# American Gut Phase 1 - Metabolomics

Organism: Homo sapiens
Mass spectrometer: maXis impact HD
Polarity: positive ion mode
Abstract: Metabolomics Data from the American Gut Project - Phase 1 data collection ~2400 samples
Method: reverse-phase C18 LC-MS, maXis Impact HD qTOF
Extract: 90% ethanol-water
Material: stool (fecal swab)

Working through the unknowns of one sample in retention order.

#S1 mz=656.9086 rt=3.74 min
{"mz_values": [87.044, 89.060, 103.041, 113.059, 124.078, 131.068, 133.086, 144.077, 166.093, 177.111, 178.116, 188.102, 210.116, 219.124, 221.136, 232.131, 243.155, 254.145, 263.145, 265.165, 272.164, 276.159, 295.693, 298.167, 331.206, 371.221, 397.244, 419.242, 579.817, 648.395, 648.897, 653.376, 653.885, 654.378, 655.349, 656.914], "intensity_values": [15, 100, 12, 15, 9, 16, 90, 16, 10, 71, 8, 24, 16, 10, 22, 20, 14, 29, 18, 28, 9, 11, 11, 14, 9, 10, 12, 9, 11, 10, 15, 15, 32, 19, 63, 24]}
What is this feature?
Small ions: 89.060 C4H9O2+, 87.044 C4H7O2+. Often a marker: 89.060 (polyethylene glycol unit); isomers are possible.

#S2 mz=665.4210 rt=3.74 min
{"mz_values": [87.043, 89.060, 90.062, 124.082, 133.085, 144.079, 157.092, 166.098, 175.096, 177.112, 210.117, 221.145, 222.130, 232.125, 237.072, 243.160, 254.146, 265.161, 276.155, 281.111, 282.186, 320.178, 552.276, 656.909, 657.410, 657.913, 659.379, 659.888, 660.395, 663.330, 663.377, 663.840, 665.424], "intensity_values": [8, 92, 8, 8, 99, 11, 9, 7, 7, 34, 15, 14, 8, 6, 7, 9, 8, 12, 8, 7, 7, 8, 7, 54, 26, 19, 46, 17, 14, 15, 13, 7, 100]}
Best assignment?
Tentative composition C32H66KO11+. This scan alone may not settle the call.

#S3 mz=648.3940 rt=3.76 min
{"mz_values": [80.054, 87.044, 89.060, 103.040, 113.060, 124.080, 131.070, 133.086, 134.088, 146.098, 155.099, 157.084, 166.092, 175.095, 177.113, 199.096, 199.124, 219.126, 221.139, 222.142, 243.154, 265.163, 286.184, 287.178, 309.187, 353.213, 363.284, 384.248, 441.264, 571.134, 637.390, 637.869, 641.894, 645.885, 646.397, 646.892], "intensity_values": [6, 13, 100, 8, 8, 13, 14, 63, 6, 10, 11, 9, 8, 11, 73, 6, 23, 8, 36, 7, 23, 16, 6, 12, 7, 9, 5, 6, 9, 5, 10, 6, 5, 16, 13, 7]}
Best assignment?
Tentative composition C32H58NO12+. This scan alone may not settle the call. Estimated probability 0.85.
Annotated peaks: 87.044: C4H7O2+; 89.060: C4H9O2+; 103.040: C4H7O3+; 113.060: C6H9O2+; 131.070: C6H11O3+; 199.096: C10H15O4+; 221.139: C10H21O5+; 265.163: C12H25O6+; 287.178: C22H23+

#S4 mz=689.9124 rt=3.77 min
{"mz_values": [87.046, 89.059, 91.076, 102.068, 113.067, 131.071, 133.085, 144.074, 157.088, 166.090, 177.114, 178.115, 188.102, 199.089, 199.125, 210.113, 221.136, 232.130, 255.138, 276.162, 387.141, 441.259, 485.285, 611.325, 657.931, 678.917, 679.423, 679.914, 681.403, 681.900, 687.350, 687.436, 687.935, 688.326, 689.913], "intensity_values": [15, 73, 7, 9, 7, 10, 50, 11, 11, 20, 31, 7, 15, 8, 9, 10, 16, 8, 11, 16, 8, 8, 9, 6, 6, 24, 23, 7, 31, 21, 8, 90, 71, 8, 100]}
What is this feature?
Small ions: 131.071 C6H11O3+, 91.076 C4H11O2+, 89.059 C4H9O2+. Often a marker: 89.059 (polyethylene glycol unit); isomers are possible.

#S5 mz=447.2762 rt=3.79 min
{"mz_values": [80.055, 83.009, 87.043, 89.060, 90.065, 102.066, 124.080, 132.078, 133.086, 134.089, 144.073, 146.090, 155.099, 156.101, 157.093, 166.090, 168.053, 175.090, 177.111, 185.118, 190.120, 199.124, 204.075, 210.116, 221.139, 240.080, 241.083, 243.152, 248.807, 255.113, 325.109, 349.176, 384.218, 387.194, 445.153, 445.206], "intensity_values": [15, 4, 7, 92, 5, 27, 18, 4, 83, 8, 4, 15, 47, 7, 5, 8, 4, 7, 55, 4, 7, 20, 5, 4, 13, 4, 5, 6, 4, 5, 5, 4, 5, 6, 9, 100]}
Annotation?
Small ions: 89.060 C4H9O2+, 87.043 C4H7O2+. Often a marker: 89.060 (polyethylene glycol unit); isomers are possible.

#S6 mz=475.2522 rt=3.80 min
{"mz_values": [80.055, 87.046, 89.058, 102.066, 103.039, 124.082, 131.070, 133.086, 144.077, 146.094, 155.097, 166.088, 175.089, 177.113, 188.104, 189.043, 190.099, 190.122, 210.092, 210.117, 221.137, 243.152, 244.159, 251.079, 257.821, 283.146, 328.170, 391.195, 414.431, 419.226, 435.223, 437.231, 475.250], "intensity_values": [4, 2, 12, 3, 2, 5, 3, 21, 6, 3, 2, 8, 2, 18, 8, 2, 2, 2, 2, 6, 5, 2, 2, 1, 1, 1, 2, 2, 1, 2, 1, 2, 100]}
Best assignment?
Likely formula C21H40O10 ([M+Na]+, ion C21H40NaO10+). This ion alone may not settle the call. Estimated probability 0.81.
Annotated peaks: 103.039: C4H7O3+; 131.070: C6H11O3+; 221.137: C10H21O5+; 475.250: C21H40NaO10+ precursor

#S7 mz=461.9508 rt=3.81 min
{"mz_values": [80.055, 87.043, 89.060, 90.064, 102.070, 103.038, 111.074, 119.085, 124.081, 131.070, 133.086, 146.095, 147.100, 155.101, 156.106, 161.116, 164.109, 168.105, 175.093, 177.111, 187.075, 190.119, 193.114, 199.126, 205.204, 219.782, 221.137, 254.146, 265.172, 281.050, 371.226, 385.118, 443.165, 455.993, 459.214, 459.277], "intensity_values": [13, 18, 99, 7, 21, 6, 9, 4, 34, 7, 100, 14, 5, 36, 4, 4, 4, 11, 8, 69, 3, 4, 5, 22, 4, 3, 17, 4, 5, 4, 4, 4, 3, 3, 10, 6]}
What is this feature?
Small ions: 131.070 C6H11O3+, 103.038 C4H7O3+, 89.060 C4H9O2+, 87.043 C4H7O2+. Often a marker: 89.060 (polyethylene glycol unit); isomers are possible.

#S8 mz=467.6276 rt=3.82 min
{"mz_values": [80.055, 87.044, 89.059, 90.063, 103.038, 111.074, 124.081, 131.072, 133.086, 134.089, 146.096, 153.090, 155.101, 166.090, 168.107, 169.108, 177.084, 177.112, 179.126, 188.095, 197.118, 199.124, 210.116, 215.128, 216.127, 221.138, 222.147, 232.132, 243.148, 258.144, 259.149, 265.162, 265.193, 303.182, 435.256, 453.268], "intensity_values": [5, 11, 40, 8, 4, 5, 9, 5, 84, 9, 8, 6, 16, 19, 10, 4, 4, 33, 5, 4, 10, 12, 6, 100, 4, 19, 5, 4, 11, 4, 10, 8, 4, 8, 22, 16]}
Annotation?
Small ions: 146.096 C10H12N+, 89.059 C4H9O2+, 87.044 C4H7O2+. Often a marker: 89.059 (polyethylene glycol unit); isomers are possible.

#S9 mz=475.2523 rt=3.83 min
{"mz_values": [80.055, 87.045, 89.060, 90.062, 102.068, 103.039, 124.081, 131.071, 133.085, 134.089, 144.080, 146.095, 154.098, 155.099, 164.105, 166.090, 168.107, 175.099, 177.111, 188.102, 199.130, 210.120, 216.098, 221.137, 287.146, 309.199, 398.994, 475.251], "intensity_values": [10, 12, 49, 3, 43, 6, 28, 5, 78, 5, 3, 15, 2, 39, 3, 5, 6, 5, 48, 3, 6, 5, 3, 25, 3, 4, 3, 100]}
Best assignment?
Tentative composition C21H40NaO10+. This ion alone may not settle the call. Estimated probability 0.61.
Annotated peaks: 87.045: C4H7O2+; 89.060: C4H9O2+; 103.039: C4H7O3+; 131.071: C6H11O3+; 199.130: C9H20NaO3+; 221.137: C10H21O5+; 287.146: C12H24NaO6+; 475.251: C21H40NaO10+ precursor

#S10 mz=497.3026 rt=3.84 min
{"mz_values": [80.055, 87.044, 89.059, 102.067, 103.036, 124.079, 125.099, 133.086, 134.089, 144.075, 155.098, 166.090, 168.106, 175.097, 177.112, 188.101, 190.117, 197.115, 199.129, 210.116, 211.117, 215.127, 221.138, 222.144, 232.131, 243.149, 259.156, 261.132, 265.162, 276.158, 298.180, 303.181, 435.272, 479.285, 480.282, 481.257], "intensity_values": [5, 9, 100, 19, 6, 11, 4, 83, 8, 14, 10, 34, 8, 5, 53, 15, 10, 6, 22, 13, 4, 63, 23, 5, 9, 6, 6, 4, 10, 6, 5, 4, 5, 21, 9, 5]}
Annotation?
Small ions: 89.059 C4H9O2+, 87.044 C4H7O2+. Often a marker: 89.059 (polyethylene glycol unit); isomers are possible.

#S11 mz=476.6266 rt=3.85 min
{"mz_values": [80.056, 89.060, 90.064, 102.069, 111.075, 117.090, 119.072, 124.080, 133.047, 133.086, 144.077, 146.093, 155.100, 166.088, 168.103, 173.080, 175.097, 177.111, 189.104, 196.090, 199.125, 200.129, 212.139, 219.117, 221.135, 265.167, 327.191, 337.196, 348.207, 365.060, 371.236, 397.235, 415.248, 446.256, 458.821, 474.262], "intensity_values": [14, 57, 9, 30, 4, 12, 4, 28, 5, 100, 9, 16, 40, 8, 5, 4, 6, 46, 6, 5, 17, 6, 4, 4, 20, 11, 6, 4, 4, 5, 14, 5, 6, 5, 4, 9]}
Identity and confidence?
Small ions: 89.060 C4H9O2+. Often a marker: 89.060 (polyethylene glycol unit); isomers are possible.

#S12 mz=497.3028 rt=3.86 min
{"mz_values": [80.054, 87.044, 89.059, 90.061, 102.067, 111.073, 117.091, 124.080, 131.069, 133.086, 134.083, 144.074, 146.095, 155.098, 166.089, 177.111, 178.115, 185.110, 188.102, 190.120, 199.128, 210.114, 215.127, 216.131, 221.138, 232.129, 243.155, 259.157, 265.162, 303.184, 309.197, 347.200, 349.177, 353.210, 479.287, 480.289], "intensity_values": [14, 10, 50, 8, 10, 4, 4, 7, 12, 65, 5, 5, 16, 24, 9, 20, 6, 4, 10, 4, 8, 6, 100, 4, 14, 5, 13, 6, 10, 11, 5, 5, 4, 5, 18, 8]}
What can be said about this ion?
Small ions: 89.059 C4H9O2+, 87.044 C4H7O2+. Often a marker: 89.059 (polyethylene glycol unit); isomers are possible.

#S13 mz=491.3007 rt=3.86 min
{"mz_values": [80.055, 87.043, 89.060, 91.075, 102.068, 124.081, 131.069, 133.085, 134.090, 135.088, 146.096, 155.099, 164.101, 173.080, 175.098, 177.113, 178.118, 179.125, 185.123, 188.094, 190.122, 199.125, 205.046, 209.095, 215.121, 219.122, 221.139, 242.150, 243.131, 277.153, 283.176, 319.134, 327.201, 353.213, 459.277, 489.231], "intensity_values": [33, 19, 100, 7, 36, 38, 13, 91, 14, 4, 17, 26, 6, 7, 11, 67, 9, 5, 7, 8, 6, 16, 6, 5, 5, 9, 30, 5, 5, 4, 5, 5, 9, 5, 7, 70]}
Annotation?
Small ions: 146.096 C10H12N+, 91.075 C4H11O2+, 89.060 C4H9O2+, 87.043 C4H7O2+. Often a marker: 89.060 (polyethylene glycol unit); isomers are possible.

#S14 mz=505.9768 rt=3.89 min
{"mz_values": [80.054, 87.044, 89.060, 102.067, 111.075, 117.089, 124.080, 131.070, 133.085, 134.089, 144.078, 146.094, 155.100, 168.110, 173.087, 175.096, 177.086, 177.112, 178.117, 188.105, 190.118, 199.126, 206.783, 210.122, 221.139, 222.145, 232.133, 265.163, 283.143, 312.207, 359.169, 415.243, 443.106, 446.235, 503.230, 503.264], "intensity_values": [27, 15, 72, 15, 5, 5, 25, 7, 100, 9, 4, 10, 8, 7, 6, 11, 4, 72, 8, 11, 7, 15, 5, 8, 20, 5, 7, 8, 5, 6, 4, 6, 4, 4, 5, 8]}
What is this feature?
Small ions: 131.070 C6H11O3+, 89.060 C4H9O2+, 87.044 C4H7O2+. Often a marker: 89.060 (polyethylene glycol unit); isomers are possible.

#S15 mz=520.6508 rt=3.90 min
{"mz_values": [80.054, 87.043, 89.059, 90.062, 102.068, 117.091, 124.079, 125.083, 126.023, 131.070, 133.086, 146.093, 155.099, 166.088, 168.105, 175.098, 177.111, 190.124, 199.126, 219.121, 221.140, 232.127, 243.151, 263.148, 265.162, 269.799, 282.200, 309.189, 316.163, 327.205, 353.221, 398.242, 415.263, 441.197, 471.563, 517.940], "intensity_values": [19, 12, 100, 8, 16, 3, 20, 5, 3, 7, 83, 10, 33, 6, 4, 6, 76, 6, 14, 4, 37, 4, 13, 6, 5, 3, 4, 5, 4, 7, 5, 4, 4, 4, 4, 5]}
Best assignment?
Small ions: 89.059 C4H9O2+, 87.043 C4H7O2+. Often a marker: 89.059 (polyethylene glycol unit); isomers are possible.

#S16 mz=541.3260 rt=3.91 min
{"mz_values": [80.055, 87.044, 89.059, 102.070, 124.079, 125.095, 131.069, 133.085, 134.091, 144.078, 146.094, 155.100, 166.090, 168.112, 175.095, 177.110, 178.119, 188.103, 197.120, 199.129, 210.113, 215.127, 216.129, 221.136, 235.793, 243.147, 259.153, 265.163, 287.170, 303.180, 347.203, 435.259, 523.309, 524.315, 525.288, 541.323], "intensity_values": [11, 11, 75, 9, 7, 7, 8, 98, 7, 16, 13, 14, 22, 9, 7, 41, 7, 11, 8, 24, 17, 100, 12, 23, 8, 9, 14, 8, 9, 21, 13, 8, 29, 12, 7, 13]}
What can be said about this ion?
Small ions: 168.112 C8H14N3O+, 89.059 C4H9O2+, 87.044 C4H7O2+. Often a marker: 89.059 (polyethylene glycol unit); isomers are possible.
